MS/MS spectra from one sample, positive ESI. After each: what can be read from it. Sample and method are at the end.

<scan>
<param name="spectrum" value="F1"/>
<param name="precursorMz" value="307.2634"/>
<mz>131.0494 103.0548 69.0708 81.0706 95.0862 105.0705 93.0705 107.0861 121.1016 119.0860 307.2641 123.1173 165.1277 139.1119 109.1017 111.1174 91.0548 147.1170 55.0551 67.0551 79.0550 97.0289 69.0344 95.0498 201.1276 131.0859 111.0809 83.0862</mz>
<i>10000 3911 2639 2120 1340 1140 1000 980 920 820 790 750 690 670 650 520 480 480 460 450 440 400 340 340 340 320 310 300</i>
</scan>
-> The ion is C20H35O2+. Estimated probability 1.00. CE 27.5.
Peaks: 55.0551 = C4H7+; 67.0551 = C5H7+; 69.0708 = C5H9+; 79.0550 = C6H7+; 81.0706 = C6H9+; 91.0548 = C7H7+; 93.0705 = C7H9+; 95.0862 = C7H11+; 97.0289 = C5H5O2+; 103.0548 = C8H7+; 105.0705 = C8H9+; 107.0861 = C8H11+; 109.1017 = C8H13+; 111.1174 = C8H15+; 119.0860 = C9H11+; 121.1016 = C9H13+; 123.1173 = C9H15+; 139.1119 = C9H15O+; 147.1170 = C11H15+; 165.1277 = C11H17O+; 307.2641 = C20H35O2+ precursor

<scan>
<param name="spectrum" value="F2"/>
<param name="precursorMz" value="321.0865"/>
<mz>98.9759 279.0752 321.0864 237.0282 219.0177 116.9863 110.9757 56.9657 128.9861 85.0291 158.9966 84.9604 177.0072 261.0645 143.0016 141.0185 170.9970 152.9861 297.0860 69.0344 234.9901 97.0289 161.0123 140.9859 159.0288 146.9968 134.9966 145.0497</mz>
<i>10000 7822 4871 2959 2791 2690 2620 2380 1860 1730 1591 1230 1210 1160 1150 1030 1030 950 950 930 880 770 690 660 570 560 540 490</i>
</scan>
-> Probably not a sample metabolite as such: calcium adduct ion, CaC11H21O8+. Estimated probability 0.61. CE 27.5.

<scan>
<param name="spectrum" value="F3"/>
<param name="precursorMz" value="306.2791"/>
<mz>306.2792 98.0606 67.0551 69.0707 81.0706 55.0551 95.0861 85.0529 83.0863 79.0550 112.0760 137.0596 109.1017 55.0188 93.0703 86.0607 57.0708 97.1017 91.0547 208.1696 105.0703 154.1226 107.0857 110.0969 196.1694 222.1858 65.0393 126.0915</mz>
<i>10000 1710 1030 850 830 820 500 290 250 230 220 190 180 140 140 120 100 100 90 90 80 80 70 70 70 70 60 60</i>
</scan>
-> C20H36NO+; most likely C20H35NO as [M+H]+. No structure assigned. Estimated probability 0.73. CE 27.5.
Peaks: 55.0188 = C3H3O+; 55.0551 = C4H7+; 57.0708 = C4H9+; 67.0551 = C5H7+; 69.0707 = C5H9+; 79.0550 = C6H7+; 81.0706 = C6H9+; 83.0863 = C6H11+; 86.0607 = C4H8NO+; 91.0547 = C7H7+; 93.0703 = C7H9+; 95.0861 = C7H11+; 97.1017 = C7H13+; 98.0606 = C5H8NO+; 105.0703 = C8H9+; 107.0857 = C8H11+; 109.1017 = C8H13+; 110.0969 = C7H12N+; 112.0760 = C6H10NO+; 154.1226 = C9H16NO+; 196.1694 = C12H22NO+; 208.1696 = C13H22NO+ (C7H14 lost); 222.1858 = C14H24NO+ (C6H12 lost); 306.2792 = C20H36NO+ precursor
Ranked candidates for C20H35NO [M+H]+: 49% 2-[(8Z,11Z)-heptadeca-8,11-dienyl]-4,5-dihydro-1,3-oxazole, CCCCCC=CCC=CCCCCCCCC1=NCCO1; 51% none of these

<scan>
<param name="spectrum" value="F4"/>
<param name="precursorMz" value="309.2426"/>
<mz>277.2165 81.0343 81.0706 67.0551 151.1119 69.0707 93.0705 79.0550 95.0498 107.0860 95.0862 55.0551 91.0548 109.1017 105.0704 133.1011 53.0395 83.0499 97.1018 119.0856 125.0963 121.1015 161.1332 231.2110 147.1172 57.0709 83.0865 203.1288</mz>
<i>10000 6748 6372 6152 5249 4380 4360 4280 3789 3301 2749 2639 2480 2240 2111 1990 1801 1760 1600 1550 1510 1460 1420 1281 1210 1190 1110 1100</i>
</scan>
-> Tentatively the lipid FA 18:3;O methyl ester (C19H32O3, [M+H]+). Estimated probability 0.63. CE 27.5.
Peaks: 53.0395 = C4H5+; 55.0551 = C4H7+; 57.0709 = C4H9+; 67.0551 = C5H7+; 69.0707 = C5H9+; 79.0550 = C6H7+; 81.0343 = C5H5O+; 81.0706 = C6H9+; 83.0499 = C5H7O+; 83.0865 = C6H11+; 91.0548 = C7H7+; 93.0705 = C7H9+; 95.0498 = C6H7O+; 95.0862 = C7H11+; 97.1018 = C7H13+; 105.0704 = C8H9+; 107.0860 = C8H11+; 109.1017 = C8H13+; 119.0856 = C9H11+; 121.1015 = C9H13+; 125.0963 = C8H13O+; 133.1011 = C10H13+; 147.1172 = C11H15+; 151.1119 = C10H15O+; 161.1332 = C12H17+; 231.2110 = C17H27+ (C2H6O3 lost); 277.2165 = C18H29O2+ (CH4O lost)

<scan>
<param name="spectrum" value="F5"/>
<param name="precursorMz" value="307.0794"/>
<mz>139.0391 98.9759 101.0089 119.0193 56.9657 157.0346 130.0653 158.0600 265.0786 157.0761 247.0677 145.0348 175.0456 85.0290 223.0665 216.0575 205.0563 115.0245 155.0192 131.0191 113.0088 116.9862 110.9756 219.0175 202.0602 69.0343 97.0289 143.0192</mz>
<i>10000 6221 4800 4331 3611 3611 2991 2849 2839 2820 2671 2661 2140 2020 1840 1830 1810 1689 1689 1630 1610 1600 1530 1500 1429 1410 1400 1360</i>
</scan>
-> Small ions: 157.0761 C10H9N2+, 139.0391 C7H7O3+, 130.0653 C9H8N+, 97.0289 C5H5O2+, 85.0290 C4H5O2+, 69.0343 C4H5O+. Possible markers: 130.0653 (indole methylene). CE 27.5.

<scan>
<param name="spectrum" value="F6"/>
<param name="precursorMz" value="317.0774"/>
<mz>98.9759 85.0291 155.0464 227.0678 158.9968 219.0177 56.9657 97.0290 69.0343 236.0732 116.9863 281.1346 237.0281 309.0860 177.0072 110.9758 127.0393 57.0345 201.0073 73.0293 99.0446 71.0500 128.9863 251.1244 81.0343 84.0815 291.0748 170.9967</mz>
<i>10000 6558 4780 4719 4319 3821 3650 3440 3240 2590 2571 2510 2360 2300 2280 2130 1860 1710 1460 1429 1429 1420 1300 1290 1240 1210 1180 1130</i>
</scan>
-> Small ions: 127.0393 C6H7O3+, 99.0446 C5H7O2+, 97.0290 C5H5O2+, 85.0291 C4H5O2+, 84.0815 C5H10N+, 81.0343 C5H5O+, 73.0293 C3H5O2+, 71.0500 C4H7O+, 69.0343 C4H5O+. CE 27.5.

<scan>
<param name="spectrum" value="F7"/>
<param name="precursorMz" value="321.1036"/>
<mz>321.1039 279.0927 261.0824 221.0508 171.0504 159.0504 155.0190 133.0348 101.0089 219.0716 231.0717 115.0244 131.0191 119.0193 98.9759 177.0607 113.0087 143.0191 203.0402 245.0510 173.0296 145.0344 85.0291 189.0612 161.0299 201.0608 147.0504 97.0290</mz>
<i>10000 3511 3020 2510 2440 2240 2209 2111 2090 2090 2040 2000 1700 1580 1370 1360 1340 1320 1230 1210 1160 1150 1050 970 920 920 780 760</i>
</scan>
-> Losses from the precursor: C2H2O to 279.0927, C2H4O2 to 261.0824, C5H8O4 to 189.0612, C6H10O5 to 159.0504. Small ions: 97.0290 C5H5O2+, 85.0291 C4H5O2+. CE 27.5.

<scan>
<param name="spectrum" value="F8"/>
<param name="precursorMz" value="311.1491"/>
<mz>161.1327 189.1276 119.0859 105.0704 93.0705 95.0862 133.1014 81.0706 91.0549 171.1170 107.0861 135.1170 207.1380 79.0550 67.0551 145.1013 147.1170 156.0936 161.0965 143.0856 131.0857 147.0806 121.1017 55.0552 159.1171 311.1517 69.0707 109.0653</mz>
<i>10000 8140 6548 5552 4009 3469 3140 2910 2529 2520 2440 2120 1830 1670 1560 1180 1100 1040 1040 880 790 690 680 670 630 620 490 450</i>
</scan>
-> C16H23O6+; most likely C16H22O6 as [M+H]+. No structure assigned. Estimated probability 0.84. CE 27.5.
Peaks: 55.0552 = C4H7+; 67.0551 = C5H7+; 69.0707 = C5H9+; 79.0550 = C6H7+; 81.0706 = C6H9+; 91.0549 = C7H7+; 93.0705 = C7H9+; 95.0862 = C7H11+; 105.0704 = C8H9+; 107.0861 = C8H11+; 109.0653 = C7H9O+; 119.0859 = C9H11+; 121.1017 = C9H13+; 131.0857 = C10H11+; 133.1014 = C10H13+; 135.1170 = C10H15+; 143.0856 = C11H11+; 145.1013 = C11H13+; 147.0806 = C10H11O+; 147.1170 = C11H15+; 156.0936 = C12H12+•; 159.1171 = C12H15+; 161.0965 = C11H13O+; 161.1327 = C12H17+; 171.1170 = C13H15+; 189.1276 = C13H17O+; 207.1380 = C13H19O2+; 311.1517 = C16H23O6+ precursor

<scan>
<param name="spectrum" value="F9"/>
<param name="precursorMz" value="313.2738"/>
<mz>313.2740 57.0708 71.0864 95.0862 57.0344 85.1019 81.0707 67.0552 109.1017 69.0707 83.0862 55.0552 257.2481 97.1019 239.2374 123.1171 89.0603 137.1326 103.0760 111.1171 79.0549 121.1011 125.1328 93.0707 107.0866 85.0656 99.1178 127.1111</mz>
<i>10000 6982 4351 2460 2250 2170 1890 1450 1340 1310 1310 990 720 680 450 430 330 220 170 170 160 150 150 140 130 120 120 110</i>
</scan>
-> Probably MG 16:0, C19H38O4, as [M+H-H2O]+. Estimated probability 0.84. CE 27.5.
Peaks: 55.0552 = C4H7+; 57.0344 = C3H5O+; 57.0708 = C4H9+; 67.0552 = C5H7+; 69.0707 = C5H9+; 71.0864 = C5H11+; 81.0707 = C6H9+; 83.0862 = C6H11+; 85.1019 = C6H13+; 95.0862 = C7H11+; 97.1019 = C7H13+; 109.1017 = C8H13+; 123.1171 = C9H15+; 239.2374 = C16H31O+ (C3H6O2 lost); 257.2481 = C16H33O2+ (C3H4O lost); 313.2740 = C19H37O3+ precursor

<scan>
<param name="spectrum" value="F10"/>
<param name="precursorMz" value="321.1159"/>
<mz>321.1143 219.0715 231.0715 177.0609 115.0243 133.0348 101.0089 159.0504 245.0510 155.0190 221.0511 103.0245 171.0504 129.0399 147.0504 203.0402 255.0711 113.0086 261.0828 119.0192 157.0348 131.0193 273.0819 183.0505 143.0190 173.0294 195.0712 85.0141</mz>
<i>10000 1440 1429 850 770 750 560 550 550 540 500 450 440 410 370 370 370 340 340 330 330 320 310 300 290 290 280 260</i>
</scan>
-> Unknown. CE 27.5.

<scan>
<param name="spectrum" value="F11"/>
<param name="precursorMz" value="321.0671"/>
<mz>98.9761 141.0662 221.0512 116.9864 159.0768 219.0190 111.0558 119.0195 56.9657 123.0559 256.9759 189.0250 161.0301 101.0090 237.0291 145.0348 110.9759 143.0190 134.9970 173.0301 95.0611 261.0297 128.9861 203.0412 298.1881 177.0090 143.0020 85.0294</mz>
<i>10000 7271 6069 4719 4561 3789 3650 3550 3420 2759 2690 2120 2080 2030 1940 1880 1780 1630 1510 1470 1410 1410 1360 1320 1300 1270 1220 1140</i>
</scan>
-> Losses from the precursor: C5H8O4 to 189.0250, C6H8O6 to 145.0348. Small ions: 141.0662 C6H9N2O2+, 123.0559 C6H7N2O+, 111.0558 C5H7N2O+, 95.0611 C5H7N2+. CE 27.5.

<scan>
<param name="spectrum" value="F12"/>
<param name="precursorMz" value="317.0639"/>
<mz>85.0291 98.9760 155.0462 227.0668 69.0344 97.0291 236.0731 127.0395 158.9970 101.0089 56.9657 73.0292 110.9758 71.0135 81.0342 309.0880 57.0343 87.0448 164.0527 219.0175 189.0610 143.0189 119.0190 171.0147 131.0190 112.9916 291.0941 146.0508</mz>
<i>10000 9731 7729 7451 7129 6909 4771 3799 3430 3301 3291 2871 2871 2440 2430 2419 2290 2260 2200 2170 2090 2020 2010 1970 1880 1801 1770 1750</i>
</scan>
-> Small ions: 155.0462 C6H7N2O3+, 127.0395 C6H7O3+, 97.0291 C5H5O2+, 87.0448 C4H7O2+, 85.0291 C4H5O2+, 81.0342 C5H5O+, 73.0292 C3H5O2+, 71.0135 C3H3O2+. CE 27.5.

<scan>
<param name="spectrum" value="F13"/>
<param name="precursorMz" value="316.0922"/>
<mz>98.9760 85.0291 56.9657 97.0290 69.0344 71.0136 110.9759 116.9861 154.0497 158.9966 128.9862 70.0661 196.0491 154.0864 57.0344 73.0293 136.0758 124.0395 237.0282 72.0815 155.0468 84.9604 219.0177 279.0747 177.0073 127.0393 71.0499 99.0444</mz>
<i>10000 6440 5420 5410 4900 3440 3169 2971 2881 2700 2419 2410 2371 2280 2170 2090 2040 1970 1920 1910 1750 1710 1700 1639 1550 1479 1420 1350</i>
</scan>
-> Small ions: 154.0864 C8H12NO2+, 136.0758 C8H10NO+, 127.0393 C6H7O3+, 124.0395 C6H6NO2+, 99.0444 C5H7O2+, 97.0290 C5H5O2+, 85.0291 C4H5O2+, 72.0815 C4H10N+, 71.0499 C4H7O+. Possible markers: 136.0758 (tyrosine immonium). CE 27.5.

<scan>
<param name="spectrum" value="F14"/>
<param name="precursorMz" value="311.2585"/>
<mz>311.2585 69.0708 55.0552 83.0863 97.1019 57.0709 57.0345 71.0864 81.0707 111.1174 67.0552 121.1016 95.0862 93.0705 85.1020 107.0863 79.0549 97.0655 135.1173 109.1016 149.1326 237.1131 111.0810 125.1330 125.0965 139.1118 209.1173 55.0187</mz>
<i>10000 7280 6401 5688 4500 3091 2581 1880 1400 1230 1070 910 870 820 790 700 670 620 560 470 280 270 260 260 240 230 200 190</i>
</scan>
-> Tentatively the lipid MG 16:1 (C19H36O4, [M+H-H2O]+). Estimated probability 0.52. CE 27.5.
Peaks: 55.0552 = C4H7+; 57.0345 = C3H5O+; 57.0709 = C4H9+; 67.0552 = C5H7+; 69.0708 = C5H9+; 71.0864 = C5H11+; 79.0549 = C6H7+; 81.0707 = C6H9+; 83.0863 = C6H11+; 85.1020 = C6H13+; 93.0705 = C7H9+; 95.0862 = C7H11+; 97.0655 = C6H9O+; 97.1019 = C7H13+; 107.0863 = C8H11+; 109.1016 = C8H13+; 111.1174 = C8H15+; 121.1016 = C9H13+; 135.1173 = C10H15+; 311.2585 = C19H35O3+ precursor

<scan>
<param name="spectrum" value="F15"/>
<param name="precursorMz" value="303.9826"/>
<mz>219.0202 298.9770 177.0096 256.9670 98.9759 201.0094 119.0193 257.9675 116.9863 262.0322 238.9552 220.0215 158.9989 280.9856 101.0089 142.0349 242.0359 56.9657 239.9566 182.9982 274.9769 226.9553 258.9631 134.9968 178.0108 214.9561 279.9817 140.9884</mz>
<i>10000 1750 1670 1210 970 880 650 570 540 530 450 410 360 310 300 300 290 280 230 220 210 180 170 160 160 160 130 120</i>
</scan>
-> Reads as metal adduct ion. Estimated probability 0.52. CE 27.5.

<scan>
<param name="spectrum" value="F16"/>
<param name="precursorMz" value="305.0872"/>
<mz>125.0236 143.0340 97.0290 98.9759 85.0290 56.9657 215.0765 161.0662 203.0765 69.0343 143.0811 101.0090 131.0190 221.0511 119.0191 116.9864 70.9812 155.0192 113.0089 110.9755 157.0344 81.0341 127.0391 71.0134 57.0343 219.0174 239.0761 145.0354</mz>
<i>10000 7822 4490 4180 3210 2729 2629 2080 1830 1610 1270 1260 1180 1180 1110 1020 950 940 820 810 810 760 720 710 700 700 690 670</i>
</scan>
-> Ranked ion formulas (unconfirmed): C12H17O9+, score 0.59. The first would be C12H16O9 as [M+H]+. Assuming C12H17O9+: fragments: 239.0761 C8H15O8+, 157.0344 C3H9O7+, 155.0192 C3H7O7+, 143.0340 C6H7O4+, 127.0391 C6H7O3+, 125.0236 C6H5O3+, 113.0089 CH5O6+, 97.0290 C5H5O2+, 85.0290 C4H5O2+, 81.0341 C5H5O+, 71.0134 C3H3O2+, 69.0343 C4H5O+, 57.0343 C3H5O+. Losses from the precursor: C6H10O5 to 143.0340, C6H12O6 to 125.0236. CE 27.5.

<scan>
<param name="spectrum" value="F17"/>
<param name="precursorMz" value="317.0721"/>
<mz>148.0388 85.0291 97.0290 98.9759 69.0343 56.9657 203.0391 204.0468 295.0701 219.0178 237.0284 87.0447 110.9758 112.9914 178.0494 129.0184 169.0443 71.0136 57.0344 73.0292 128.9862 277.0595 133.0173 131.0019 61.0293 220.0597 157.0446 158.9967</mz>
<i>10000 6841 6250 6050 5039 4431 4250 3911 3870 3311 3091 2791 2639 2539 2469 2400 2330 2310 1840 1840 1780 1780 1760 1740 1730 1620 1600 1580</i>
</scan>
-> Small ions: 97.0290 C5H5O2+, 87.0447 C4H7O2+, 85.0291 C4H5O2+, 73.0292 C3H5O2+. CE 27.5.

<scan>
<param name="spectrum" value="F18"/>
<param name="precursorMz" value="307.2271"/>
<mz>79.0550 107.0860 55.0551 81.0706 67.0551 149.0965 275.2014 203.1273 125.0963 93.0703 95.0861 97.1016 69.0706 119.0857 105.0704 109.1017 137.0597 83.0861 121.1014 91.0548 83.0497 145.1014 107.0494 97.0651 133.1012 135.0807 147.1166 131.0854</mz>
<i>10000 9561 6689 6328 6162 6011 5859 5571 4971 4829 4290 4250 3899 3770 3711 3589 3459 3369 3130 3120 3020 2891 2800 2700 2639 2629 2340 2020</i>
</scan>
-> Tentatively the lipid FA 18:4;O methyl ester (C19H30O3, [M+H]+). Estimated probability 0.50. CE 27.5.
Peaks: 55.0551 = C4H7+; 67.0551 = C5H7+; 69.0706 = C5H9+; 79.0550 = C6H7+; 81.0706 = C6H9+; 83.0497 = C5H7O+; 83.0861 = C6H11+; 91.0548 = C7H7+; 93.0703 = C7H9+; 95.0861 = C7H11+; 97.0651 = C6H9O+; 97.1016 = C7H13+; 105.0704 = C8H9+; 107.0494 = C7H7O+; 107.0860 = C8H11+; 109.1017 = C8H13+; 119.0857 = C9H11+; 121.1014 = C9H13+; 125.0963 = C8H13O+; 131.0854 = C10H11+; 133.1012 = C10H13+; 135.0807 = C9H11O+; 137.0597 = C8H9O2+; 145.1014 = C11H13+; 147.1166 = C11H15+; 149.0965 = C10H13O+; 275.2014 = C18H27O2+ (CH4O lost)

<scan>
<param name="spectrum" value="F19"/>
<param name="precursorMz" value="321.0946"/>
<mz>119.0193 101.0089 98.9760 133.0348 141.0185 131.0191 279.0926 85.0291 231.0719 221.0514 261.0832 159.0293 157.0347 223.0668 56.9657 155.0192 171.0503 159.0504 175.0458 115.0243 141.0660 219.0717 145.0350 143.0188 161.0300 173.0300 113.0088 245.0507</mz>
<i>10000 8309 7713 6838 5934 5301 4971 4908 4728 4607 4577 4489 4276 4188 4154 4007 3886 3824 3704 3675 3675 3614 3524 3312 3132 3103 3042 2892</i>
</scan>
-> Small ions: 159.0293 C6H7O5+, 141.0660 C6H9N2O2+, 85.0291 C4H5O2+. CE 27.5.

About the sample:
Source given for the study: Euonymus alatus
Instrument: Q Exactive
Data set: Reference metabolome of Euonymus alatus, several tissues, redundant spectra removed
